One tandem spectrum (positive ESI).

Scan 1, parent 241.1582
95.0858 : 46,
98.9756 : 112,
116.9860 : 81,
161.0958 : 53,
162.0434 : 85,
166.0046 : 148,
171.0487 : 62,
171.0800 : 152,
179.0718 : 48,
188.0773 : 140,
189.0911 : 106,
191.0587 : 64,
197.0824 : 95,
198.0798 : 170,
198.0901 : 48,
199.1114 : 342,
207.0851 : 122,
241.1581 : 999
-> By mass alone: 95.0858 C7H11+. RT = 31.7 min

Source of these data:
Species: Aspergillus wentii
Acquired on: Q Exactive
Study: FAC-MS A terreus
